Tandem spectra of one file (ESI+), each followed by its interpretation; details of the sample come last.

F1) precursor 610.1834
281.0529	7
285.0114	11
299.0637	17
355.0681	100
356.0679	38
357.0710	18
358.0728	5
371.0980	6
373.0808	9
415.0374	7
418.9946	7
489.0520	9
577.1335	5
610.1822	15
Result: Reads as siloxane background ion. tR 29.6 min.

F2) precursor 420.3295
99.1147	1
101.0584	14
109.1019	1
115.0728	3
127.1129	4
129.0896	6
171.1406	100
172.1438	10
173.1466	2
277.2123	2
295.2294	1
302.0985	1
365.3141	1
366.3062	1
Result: Tentative composition C22H46NO6+. Much of the strong signal is not assigned to this ion. tR 29.7 min.

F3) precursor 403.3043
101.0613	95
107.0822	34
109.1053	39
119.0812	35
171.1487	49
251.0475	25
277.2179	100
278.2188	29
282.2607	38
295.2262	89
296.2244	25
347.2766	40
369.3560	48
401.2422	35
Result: Tentative composition C22H43O6+. Another ion of the same compound would help confirm this. Much of the strong signal is not assigned to this ion. tR 29.7 min.

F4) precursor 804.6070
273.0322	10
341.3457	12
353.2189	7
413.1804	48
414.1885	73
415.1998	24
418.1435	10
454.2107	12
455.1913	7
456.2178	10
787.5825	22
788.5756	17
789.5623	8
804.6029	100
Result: Tentative composition C40H86NO14+. A better scan would help confirm this. tR 29.8 min.

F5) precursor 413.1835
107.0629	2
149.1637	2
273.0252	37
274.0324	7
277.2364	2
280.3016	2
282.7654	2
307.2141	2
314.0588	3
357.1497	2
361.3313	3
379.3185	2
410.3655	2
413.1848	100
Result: Tentatively Isodecyl diphenyl phosphate, CC(C)CCCCCCCOP(=O)(Oc1ccccc1)Oc1ccccc1 (C22H31O4P, [M+Na]+). tR 29.9 min.
Candidates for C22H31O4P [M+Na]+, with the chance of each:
  0.54 Isodecyl diphenyl phosphate, CC(C)CCCCCCCOP(=O)(Oc1ccccc1)Oc1ccccc1
  0.46 not listed
Annotated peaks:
  m/z 273.0252 C12H11NaO4P+ (C10H20 lost)
  m/z 413.1848 precursor

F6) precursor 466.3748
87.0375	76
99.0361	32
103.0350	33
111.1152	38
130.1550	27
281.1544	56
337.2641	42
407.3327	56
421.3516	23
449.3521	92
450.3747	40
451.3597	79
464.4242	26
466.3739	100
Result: Neutral losses: CH3NO to 421.3516. By mass alone: 111.1152 C8H15+. tR 29.9 min.

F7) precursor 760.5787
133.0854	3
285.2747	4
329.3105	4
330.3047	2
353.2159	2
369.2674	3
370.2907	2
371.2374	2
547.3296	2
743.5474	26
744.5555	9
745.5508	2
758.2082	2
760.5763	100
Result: Ion C38H82NO13+, likely [M+NH4]+ of C38H78O13; structure open. A better scan would help confirm this. tR 29.9 min.
Candidates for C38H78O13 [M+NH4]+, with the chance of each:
  0.43 CCCCCCCCCCCCCCOCCOCCOCCOCCOCCOCCOCCOCCOCCOCCOCCOCCO
  0.57 not listed
Annotated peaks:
  m/z 133.0854 C6H13O3+
  m/z 285.2747 C18H37O2+
  m/z 353.2159 C16H33O8+
  m/z 370.2907 C21H40NO4+
  m/z 547.3296 C24H51O13+
  m/z 743.5474 C38H79O13+ (NH3 lost)
  m/z 760.5763 precursor

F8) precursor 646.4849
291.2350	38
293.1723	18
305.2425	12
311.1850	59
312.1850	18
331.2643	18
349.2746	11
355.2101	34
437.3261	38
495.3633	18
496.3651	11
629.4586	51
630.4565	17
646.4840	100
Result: Tentative composition C35H68NO9+. tR 29.9 min.
Annotated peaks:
  m/z 293.1723 C17H25O4+
  m/z 305.2425 C20H33O2+
  m/z 311.1850 C17H27O5+
  m/z 331.2643 C22H35O2+
  m/z 355.2101 C19H31O6+
  m/z 629.4586 C35H65O9+ (NH3 lost)
  m/z 630.4565 C34H64NO9+ (CH4 lost)
  m/z 646.4840 precursor

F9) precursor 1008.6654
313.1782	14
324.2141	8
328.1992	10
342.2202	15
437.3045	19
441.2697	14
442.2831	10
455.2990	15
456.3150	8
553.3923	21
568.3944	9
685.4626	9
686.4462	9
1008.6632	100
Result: Tentative composition C51H90N7O13+. A better scan would help confirm this. tR 29.9 min.

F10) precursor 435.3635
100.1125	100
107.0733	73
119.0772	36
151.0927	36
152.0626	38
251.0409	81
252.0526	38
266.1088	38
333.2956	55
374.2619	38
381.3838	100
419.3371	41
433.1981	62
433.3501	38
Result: By mass alone: 100.1125 C6H14N+. tR 30.0 min.

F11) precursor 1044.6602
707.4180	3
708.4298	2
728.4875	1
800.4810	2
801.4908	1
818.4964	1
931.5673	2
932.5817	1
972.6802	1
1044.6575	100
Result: Tentative composition C52H91N7NaO13+. tR 30.0 min.
Candidates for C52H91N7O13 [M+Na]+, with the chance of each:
  0.06 CCC(C)CCCCCCCC1CC(=O)NC(CCC(=O)O)C(=O)NC(CC(C)C)C(=O)NC(CC(C)C)C(=O)NC(C(C)C)C(=O)NC(CC(=O)O)C(=O)NC(CC(C)C)C(=O)NC(CC(C)C)C(=O)O1
  0.06 CCC(C)C1NC(=O)C(CC(C)C)NC(=O)C(CC(=O)O)NC(=O)C(C(C)C)NC(=O)C(CC(C)C)NC(=O)C(CC(C)C)NC(=O)C(CCC(=O)O)NC(=O)CC(CCCCCCCCC(C)C)OC1=O
  0.04 Surfactin B, CC(C)CCCCCCCCC1CC(=O)NC(CCC(=O)O)C(=O)NC(CC(C)C)C(=O)NC(CC(C)C)C(=O)NC(C(C)C)C(=O)NC(CC(=O)O)C(=O)NC(CC(C)C)C(=O)NC(CC(C)C)C(=O)O1
  0.84 not listed

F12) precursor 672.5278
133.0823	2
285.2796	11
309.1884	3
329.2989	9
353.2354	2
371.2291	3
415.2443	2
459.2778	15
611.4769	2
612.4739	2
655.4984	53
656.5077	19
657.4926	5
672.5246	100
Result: Tentatively CCCCCCCCCCCCCCOCCOCCOCCOCCOCCOCCOCCOCCOCCOCCO or a related isomer (C34H70O11, [M+NH4]+). tR 30.1 min.
Candidates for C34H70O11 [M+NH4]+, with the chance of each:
  0.52 CCCCCCCCCCCCCCOCCOCCOCCOCCOCCOCCOCCOCCOCCOCCO
  0.48 not listed
Annotated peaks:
  m/z 285.2796 C18H37O2+
  m/z 309.1884 C14H29O7+
  m/z 371.2291 C16H35O9+
  m/z 459.2778 C20H43O11+
  m/z 611.4769 C32H67O10+ (C2H7NO lost)
  m/z 655.4984 C34H71O11+ (NH3 lost)
  m/z 672.5246 precursor

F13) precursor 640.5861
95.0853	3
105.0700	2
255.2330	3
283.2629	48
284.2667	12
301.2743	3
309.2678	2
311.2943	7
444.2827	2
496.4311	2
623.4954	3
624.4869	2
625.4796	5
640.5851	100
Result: Tentative composition C39H78NO5+. tR 30.2 min.
Annotated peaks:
  m/z 95.0853 C7H11+
  m/z 105.0700 C8H9+
  m/z 255.2330 C16H31O2+
  m/z 283.2629 C18H35O2+
  m/z 301.2743 C18H37O3+
  m/z 311.2943 C20H39O2+
  m/z 496.4311 C30H58NO4+ (C9H20O lost)
  m/z 640.5851 precursor

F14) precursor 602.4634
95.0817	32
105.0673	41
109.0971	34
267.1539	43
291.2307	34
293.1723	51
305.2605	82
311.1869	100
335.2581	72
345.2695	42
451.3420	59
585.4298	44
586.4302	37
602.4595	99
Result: Neutral losses: NH3 to 585.4298. tR 30.2 min.

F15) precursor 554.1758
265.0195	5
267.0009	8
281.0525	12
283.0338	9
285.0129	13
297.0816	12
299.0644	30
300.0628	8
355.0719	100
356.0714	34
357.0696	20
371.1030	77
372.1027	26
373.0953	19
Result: Ranked ion formulas (unconfirmed): C21H32NO16+ (100% of fragment height). tR 30.2 min.

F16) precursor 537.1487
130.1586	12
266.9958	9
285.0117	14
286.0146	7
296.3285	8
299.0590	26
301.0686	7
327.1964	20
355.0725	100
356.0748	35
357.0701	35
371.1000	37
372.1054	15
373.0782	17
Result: Reads as siloxane background ion. A better scan would help confirm this. tR 30.2 min.

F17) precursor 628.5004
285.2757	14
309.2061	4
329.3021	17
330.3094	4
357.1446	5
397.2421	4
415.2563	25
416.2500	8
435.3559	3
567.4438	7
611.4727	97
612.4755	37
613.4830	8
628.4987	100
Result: Tentatively CCCCCCCCCCCCCCOCCOCCOCCOCCOCCOCCOCCOCCOCCO or a related isomer (C32H66O10, [M+NH4]+). Likely class: Organooxygen compounds. tR 30.2 min.
Candidates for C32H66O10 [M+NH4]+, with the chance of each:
  0.52 CCCCCCCCCCCCCCOCCOCCOCCOCCOCCOCCOCCOCCOCCO
  0.48 not listed
Annotated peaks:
  m/z 285.2757 C18H37O2+
  m/z 329.3021 C20H41O3+
  m/z 415.2563 C18H39O10+
  m/z 416.2500 C17H38NO10+
  m/z 567.4438 C30H63O9+ (C2H7NO lost)
  m/z 611.4727 C32H67O10+ (NH3 lost)
  m/z 628.4987 precursor

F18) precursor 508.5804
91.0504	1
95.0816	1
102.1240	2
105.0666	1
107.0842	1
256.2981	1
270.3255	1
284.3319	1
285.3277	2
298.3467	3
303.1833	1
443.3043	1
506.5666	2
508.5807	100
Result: Tentative composition C35H74N+. tR 30.3 min.

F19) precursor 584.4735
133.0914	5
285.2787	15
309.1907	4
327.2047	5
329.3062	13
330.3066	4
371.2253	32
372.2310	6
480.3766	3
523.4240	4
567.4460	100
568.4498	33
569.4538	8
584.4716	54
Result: Tentatively CCCCCCCCCCCCCCOCCOCCOCCOCCOCCOCCOCCOCCO or a related isomer (C30H62O9, [M+NH4]+). tR 30.3 min.
Candidates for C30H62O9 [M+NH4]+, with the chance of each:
  0.55 CCCCCCCCCCCCCCOCCOCCOCCOCCOCCOCCOCCOCCO
  0.45 not listed
Annotated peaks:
  m/z 285.2787 C18H37O2+
  m/z 371.2253 C16H35O9+
  m/z 567.4460 C30H63O9+ (NH3 lost)
  m/z 584.4716 precursor

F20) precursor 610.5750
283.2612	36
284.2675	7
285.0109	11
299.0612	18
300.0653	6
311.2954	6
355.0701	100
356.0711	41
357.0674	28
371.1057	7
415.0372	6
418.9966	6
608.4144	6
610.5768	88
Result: Tentative composition C38H76NO4+. Much of the strong signal is not assigned to this ion. tR 30.4 min.

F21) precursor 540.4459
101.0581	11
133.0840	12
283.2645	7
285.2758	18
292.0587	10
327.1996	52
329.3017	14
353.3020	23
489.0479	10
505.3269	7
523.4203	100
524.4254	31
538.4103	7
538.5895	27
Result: Tentatively CCCCCCCCCCCCCCOCCOCCOCCOCCOCCOCCOCCO or a related isomer (C28H58O8, [M+NH4]+). tR 30.4 min.
Candidates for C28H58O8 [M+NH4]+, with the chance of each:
  0.59 CCCCCCCCCCCCCCOCCOCCOCCOCCOCCOCCOCCO
  0.41 not listed
Annotated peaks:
  m/z 101.0581 C5H9O2+
  m/z 283.2645 C18H35O2+
  m/z 285.2758 C18H37O2+
  m/z 327.1996 C14H31O8+
  m/z 523.4203 C28H59O8+ (NH3 lost)

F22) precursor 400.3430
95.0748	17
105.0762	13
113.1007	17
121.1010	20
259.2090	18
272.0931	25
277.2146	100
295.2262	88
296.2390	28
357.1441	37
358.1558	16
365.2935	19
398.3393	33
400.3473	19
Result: Tentative composition C23H46NO4+. Much of the strong signal is not assigned to this ion. tR 30.4 min.

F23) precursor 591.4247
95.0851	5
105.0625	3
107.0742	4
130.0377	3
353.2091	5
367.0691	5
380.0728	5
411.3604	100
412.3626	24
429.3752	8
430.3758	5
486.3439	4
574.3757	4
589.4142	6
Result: Tentative composition C35H59O7+. tR 30.5 min.
Annotated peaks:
  m/z 95.0851 C7H11+
  m/z 411.3604 C29H47O+ (C6H12O6 lost)
  m/z 429.3752 C29H49O2+ (C6H10O5 lost)

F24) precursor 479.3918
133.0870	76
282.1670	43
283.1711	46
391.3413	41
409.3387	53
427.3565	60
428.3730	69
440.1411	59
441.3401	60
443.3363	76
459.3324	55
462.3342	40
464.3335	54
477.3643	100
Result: Tentative composition C26H55O7+. Another ion of the same compound would help confirm this. Much of the strong signal is not assigned to this ion. tR 30.6 min.

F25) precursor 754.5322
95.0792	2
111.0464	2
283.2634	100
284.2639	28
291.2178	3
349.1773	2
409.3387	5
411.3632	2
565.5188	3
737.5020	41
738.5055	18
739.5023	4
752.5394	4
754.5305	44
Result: Ranked ion formulas (unconfirmed): C42H77NO8P+ (85% of fragment height). Neutral losses: NH3 to 737.5020. tR 30.6 min.

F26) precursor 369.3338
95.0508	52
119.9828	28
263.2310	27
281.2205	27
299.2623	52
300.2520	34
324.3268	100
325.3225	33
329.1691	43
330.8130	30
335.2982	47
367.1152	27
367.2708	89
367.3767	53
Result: No confident match or formula. tR 30.6 min.

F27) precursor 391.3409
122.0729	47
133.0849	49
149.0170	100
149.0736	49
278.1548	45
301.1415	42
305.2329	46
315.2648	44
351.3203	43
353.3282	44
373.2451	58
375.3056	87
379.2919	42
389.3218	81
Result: Tentative composition C22H47O5+. Another ion of the same compound would help confirm this. Much of the strong signal is not assigned to this ion. tR 30.6 min.

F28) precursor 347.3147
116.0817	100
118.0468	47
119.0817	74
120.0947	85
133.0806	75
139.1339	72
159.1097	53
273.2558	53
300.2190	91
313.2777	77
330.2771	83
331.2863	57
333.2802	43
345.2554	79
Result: Tentative composition C20H43O4+. A better scan would help confirm this. Much of the strong signal is not assigned to this ion. tR 30.7 min.

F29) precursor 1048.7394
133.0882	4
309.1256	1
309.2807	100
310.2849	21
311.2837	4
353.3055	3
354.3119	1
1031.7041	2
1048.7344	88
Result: Tentative composition C52H106NO19+. tR 30.7 min.
Candidates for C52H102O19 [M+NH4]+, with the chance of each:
  0.20 CCCCCCCCC=CCCCCCCCC(=O)OCCOCCOCCOCCOCCOCCOCCOCCOCCOCCOCCOCCOCCOCCOCCOCCOCCO (in silico)
  0.80 not listed
Annotated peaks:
  m/z 309.2807 C20H37O2+
  m/z 1048.7344 precursor

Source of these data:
Source: Bacteria (unidentified marine isolate)
Mass spectrometer: micrOTOF-Q II
Sample: extract: ethyl acetate; medium: A1 liquid medium; material: bacterial culture extract; method: C18 reverse phase, ESI positive, micrOTOF-Q II; insecticidal activity class: C
Project: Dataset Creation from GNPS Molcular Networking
Keywords: Marine, Bacteria
